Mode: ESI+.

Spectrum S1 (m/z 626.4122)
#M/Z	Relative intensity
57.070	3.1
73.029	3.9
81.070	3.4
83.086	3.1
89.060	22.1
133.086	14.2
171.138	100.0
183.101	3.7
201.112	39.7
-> Low-mass fragments fit 171.138 C10H19O2+, 89.060 C4H9O2+. Formula candidates: C30H60NO12+ (score 0.09, explains 83%). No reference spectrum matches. tR 368 s.

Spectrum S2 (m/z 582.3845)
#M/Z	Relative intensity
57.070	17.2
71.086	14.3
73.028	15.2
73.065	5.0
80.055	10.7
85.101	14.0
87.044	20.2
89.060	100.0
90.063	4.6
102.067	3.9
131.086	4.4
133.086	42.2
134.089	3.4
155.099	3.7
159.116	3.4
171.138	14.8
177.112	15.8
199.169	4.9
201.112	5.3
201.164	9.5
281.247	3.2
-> Formula candidates: C28H56NO11+ (score 0.71, explains 81%). If right, neutral C28H52O11, [M+NH4]+. Under C28H56NO11+: assigned ions: 201.164 C15H21+, 201.112 C10H17O4+, 199.169 C12H23O2+, 177.112 C8H17O4+, 171.138 C10H19O2+, 131.086 C10H11+, 89.060 C4H9O2+, 87.044 C4H7O2+, 85.101 C6H13+, 73.065 C4H9O+, 73.028 C3H5O2+, 71.086 C5H11+, 57.070 C4H9+. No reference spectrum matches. tR 369 s.

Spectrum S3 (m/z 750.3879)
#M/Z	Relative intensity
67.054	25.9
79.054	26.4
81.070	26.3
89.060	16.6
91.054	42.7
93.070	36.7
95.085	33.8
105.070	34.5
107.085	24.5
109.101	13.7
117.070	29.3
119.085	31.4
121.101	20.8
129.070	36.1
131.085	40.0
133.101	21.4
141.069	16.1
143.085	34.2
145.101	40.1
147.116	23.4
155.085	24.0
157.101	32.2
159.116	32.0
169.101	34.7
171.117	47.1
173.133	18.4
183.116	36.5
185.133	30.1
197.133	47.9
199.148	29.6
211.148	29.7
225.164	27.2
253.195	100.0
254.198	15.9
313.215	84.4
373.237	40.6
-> Low-mass fragments fit 173.133 C13H17+, 171.117 C13H15+, 169.101 C13H13+, 159.116 C12H15+, 157.101 C12H13+, 155.085 C12H11+, 147.116 C11H15+, 145.101 C11H13+, 143.085 C11H11+, 141.069 C11H9+, 131.085 C10H11+, 129.070 C10H9+, 121.101 C9H13+, 119.085 C9H11+, 117.070 C9H9+, 109.101 C8H13+, 107.085 C8H11+, 105.070 C8H9+, 95.085 C7H11+, 93.070 C7H9+, 91.054 C7H7+, 89.060 C4H9O2+, 81.070 C6H9+, 79.054 C6H7+, 67.054 C5H7+. Formula candidates: C35H60NO16+ (score 0.36, explains 100%). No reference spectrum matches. tR 372 s.

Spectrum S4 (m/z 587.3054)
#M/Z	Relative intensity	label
55.055	4.9	C4H7+
67.055	11.3	C5H7+
69.070	6.9	C5H9+
79.054	9.4	C6H7+
81.070	4.6	C6H9+
87.044	3.0
89.060	7.1	C4H9O2+
91.054	9.3	C7H7+
93.070	13.8	C7H9+
95.085	68.7	C7H11+
105.070	7.4	C8H9+
107.086	9.7	C8H11+
117.070	9.6	C9H9+
119.085	13.7	C9H11+
121.101	6.4	C9H13+
129.070	17.5	C10H9+
131.085	5.7	C10H11+
133.101	12.3
143.085	12.8	C11H11+
145.101	15.2	C11H13+
147.117	3.9
157.101	17.3	C12H13+
159.117	4.6	C12H15+
171.117	19.3	C13H15+
185.132	10.5	C14H17+
199.169	5.9	C12H23O2+
227.179	100.0	C17H23+
228.182	8.0
287.199	4.7	C19H27O2+
-> Best ion formula, uncertain: C29H47O12+. (p = 0.59). tR 372 s.

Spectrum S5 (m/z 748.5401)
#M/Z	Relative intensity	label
57.070	14.7	C4H9+
71.086	17.4	C5H11+
73.065	5.5	C4H9O+
85.101	18.5	C6H13+
87.044	13.8	C4H7O2+
89.060	100.0	C4H9O2+
117.091	6.0	C6H13O2+
131.070	3.3
131.085	3.2
133.086	46.9
177.112	11.5	C8H17O4+
311.236	5.3	C22H31O+
-> C36H78NO14+; most likely C36H74O14 as [M+NH4]+. No structure assigned. (p = 0.85). tR 373 s.
Ranked candidates for C36H74O14 [M+NH4]+: CCCCCCCCCCOCCOCCOCCOCCOCCOCCOCCOCCOCCOCCOCCOCCOCCO, p=0.43; something else, p=0.57

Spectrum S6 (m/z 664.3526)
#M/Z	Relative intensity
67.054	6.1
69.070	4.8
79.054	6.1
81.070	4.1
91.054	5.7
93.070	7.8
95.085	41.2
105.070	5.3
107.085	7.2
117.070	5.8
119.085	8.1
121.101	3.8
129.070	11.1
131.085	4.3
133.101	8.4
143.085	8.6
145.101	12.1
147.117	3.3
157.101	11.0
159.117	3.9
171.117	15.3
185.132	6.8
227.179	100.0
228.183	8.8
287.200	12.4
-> Formula candidates: C31H54NO14+ (score 0.72, explains 96%). If right, neutral C31H50O14, [M+NH4]+. Under C31H54NO14+: fragment formulas: 287.200 C19H27O2+, 227.179 C17H23+, 185.132 C14H17+, 171.117 C13H15+, 157.101 C12H13+, 145.101 C11H13+, 143.085 C11H11+, 131.085 C10H11+, 129.070 C10H9+, 119.085 C9H11+, 117.070 C9H9+, 107.085 C8H11+, 105.070 C8H9+, 95.085 C7H11+, 93.070 C7H9+, 91.054 C7H7+, 81.070 C6H9+, 79.054 C6H7+, 69.070 C5H9+, 67.054 C5H7+. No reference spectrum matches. tR 373 s.

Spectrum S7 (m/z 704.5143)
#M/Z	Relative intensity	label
57.070	15.6	C4H9+
71.086	18.3	C5H11+
73.065	5.6	C4H9O+
85.101	17.8	C6H13+
87.044	11.6	C4H7O2+
89.060	100.0	C4H9O2+
117.091	5.3	C6H13O2+
131.070	3.5
133.086	48.7
177.112	12.2	C8H17O4+
-> Tentatively CCCCCCCCCCOCCOCCOCCOCCOCCOCCOCCOCCOCCOCCOCCOCCO or a related isomer (C34H70O13, [M+NH4]+). (p = 0.58). tR 374 s.
Ranked candidates for C34H70O13 [M+NH4]+: CCCCCCCCCCOCCOCCOCCOCCOCCOCCOCCOCCOCCOCCOCCOCCO, p=0.58; something else, p=0.42

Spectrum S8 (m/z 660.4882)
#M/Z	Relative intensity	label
57.070	14.6	C4H9+
71.086	18.9	C5H11+
73.065	4.6	C4H9O+
85.101	18.9	C6H13+
87.044	11.1	C4H7O2+
89.060	100.0	C4H9O2+
117.091	4.3	C6H13O2+
133.086	48.4
177.112	11.1	C8H17O4+
-> Tentatively CCCCCCCCCCOCCOCCOCCOCCOCCOCCOCCOCCOCCOCCOCCO or a related isomer (C32H66O12, [M+NH4]+). (p = 0.61). tR 374 s.
Ranked candidates for C32H66O12 [M+NH4]+: CCCCCCCCCCOCCOCCOCCOCCOCCOCCOCCOCCOCCOCCOCCO, p=0.61; something else, p=0.39

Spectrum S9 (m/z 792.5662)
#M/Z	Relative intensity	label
57.070	17.5	C4H9+
59.049	8.7	C3H7O+
71.086	18.4	C5H11+
73.065	7.6	C4H9O+
85.101	18.8	C6H13+
87.044	15.5	C4H7O2+
89.060	100.0	C4H9O2+
117.091	10.9	C6H13O2+
133.086	47.2
177.112	13.5	C8H17O4+
-> Likely CCCCCCCCCCOCCOCCOCCOCCOCCOCCOCCOCCOCCOCCOCCOCCOCCOCCO or a close isomer (C38H78O15, [M+NH4]+). (p = 0.71). tR 374 s.
Ranked candidates for C38H78O15 [M+NH4]+: CCCCCCCCCCOCCOCCOCCOCCOCCOCCOCCOCCOCCOCCOCCOCCOCCOCCO, p=0.71; something else, p=0.29

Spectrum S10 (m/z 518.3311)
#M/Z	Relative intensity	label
67.055	20.5	C5H7+
79.054	22.1	C6H7+
81.070	55.0	C6H9+
83.086	6.9	C6H11+
85.065	7.2	C5H9O+
89.060	7.4	C4H9O2+
91.054	8.9	C7H7+
93.070	50.0	C7H9+
95.086	75.8	C7H11+
99.081	14.6	C6H11O+
105.070	34.2	C8H9+
107.085	46.2	C8H11+
109.101	37.2	C8H13+
119.085	36.9	C9H11+
121.101	66.1	C9H13+
123.117	18.5	C9H15+
131.086	21.2	C10H11+
133.101	55.5
135.117	77.8	C10H15+
145.102	35.9	C11H13+
147.117	70.8	C11H15+
149.132	63.6	C11H17+
159.117	29.3	C12H15+
161.132	80.5	C12H17+
163.148	24.9	C12H19+
173.132	37.2	C13H17+
175.148	20.0	C13H19+
187.148	63.3	C14H19+
201.164	46.0	C15H21+
203.180	43.4	C15H23+
243.211	98.4	C18H27+
244.214	7.5
261.221	100.0	C18H29O+
262.225	6.3
321.242	42.2	C20H33O3+
381.264	27.0	C22H37O5+
-> C26H48NO9+; most likely C26H44O9 as [M+NH4]+. No structure assigned. A better scan would help confirm this. (p = 0.86). tR 375 s.

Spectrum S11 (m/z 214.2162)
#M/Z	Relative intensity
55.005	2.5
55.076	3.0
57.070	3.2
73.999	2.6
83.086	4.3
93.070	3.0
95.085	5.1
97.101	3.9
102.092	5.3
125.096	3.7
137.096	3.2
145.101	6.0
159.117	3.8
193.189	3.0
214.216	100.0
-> Best ion formula, uncertain: C13H28NO+. tR 376 s.

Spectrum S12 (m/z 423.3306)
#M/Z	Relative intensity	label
57.070	14.0	C4H9+
71.086	15.5	C5H11+
85.101	14.3	C6H13+
89.060	100.0	C4H9O2+
133.086	43.5
177.112	8.8	C8H17O4+
283.174	6.1	C12H27O7+
-> Tentatively CCCCCCCCCCOCCOCCOCCOCCOCCOCCO or a related isomer (C22H46O7, [M+H]+). (p = 0.60). tR 376 s.
Ranked candidates for C22H46O7 [M+H]+: CCCCCCCCCCOCCOCCOCCOCCOCCOCCO, p=0.60; something else, p=0.40

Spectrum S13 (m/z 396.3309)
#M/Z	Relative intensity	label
57.070	13.1	C4H9+
71.086	16.4	C5H11+
85.101	14.8	C6H13+
89.060	100.0	C4H9O2+
133.086	61.6
151.096	5.4	C6H15O4+
177.112	8.6	C8H17O4+
195.123	3.7
239.149	42.4	C10H23O6+
379.305	5.8	C20H43O6+ (loss of NH3)
-> Tentatively 2-[2-[2-[2-(2-decoxyethoxy)ethoxy]ethoxy]ethoxy]ethanol, CCCCCCCCCCOCCOCCOCCOCCOCCO or a related isomer (C20H42O6, [M+NH4]+). (p = 0.52). tR 376 s.
Ranked candidates for C20H42O6 [M+NH4]+: 2-[2-[2-[2-(2-decoxyethoxy)ethoxy]ethoxy]ethoxy]ethanol, CCCCCCCCCCOCCOCCOCCOCCOCCO, p=0.52; CCCCC(C)CCCCOCCOCCOCCOCCOCCO, p=0.06; CCCCCCC(C)CCOCCOCCOCCOCCOCCO, p=0.05; CC(C)CCCCCCCOCCOCCOCCOCCOCCO, p=0.04; CCCCCC(C)CCCOCCOCCOCCOCCOCCO, p=0.04; something else, p=0.29

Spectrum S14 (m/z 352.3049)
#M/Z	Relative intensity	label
57.070	13.4	C4H9+
67.054	5.8	C5H7+
71.086	22.1	C5H11+
81.070	19.6	C6H9+
85.101	17.0	C6H13+
89.060	100.0
95.085	55.4	C7H11+
107.070	5.7	C4H11O3+
109.101	21.7	C8H13+
133.086	49.7
151.096	4.9	C6H15O4+
151.148	34.2	C11H19+
177.112	5.8
195.122	65.3	C8H19O5+
215.938	3.1
264.986	3.2
293.172	38.5
-> C18H42NO5+; most likely C18H38O5 as [M+NH4]+. No structure assigned. (p = 0.84). tR 377 s.
Ranked candidates for C18H38O5 [M+NH4]+: 2-[2-[2-(2-decoxyethoxy)ethoxy]ethoxy]ethanol, CCCCCCCCCCOCCOCCOCCOCCO, p=0.17; something else, p=0.83

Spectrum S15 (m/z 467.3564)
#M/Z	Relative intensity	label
57.070	18.2	C4H9+
71.086	19.0	C5H11+
73.065	3.3
85.101	19.4	C6H13+
87.044	3.4
89.060	100.0	C4H9O2+
133.086	44.8
177.112	7.8	C8H17O4+
-> Tentatively CCCCCCCCCCOCCOCCOCCOCCOCCOCCOCCO or a related isomer (C24H50O8, [M+H]+). Class: Organooxygen compounds. (p = 0.56). tR 377 s.
Ranked candidates for C24H50O8 [M+H]+: CCCCCCCCCCOCCOCCOCCOCCOCCOCCOCCO, p=0.56; something else, p=0.44

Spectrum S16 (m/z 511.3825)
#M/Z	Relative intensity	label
57.070	22.6	C4H9+
71.086	29.0	C5H11+
73.029	3.3
73.065	3.4
83.086	3.2
85.101	25.9	C6H13+
87.044	9.6	C4H7O2+
89.060	100.0	C4H9O2+
133.086	45.1
177.112	8.9	C8H17O4+
199.170	3.4
-> Tentatively CCCCCCCCCCOCCOCCOCCOCCOCCOCCOCCOCCO or a related isomer (C26H54O9, [M+H]+). Class: Organooxygen compounds. (p = 0.62). tR 378 s.
Ranked candidates for C26H54O9 [M+H]+: CCCCCCCCCCOCCOCCOCCOCCOCCOCCOCCOCCO, p=0.62; something else, p=0.38

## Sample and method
Sample origin: Homo sapiens
MS platform: Q Exactive
Preparation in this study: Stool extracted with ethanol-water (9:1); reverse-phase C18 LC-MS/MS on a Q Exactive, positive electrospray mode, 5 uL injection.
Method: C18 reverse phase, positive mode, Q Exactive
Time: visit 2
Extract: ethanol-water (9:1)
Treatment: baseline (normal sleep)
Material: stool
Study: ONR Primary - Stool
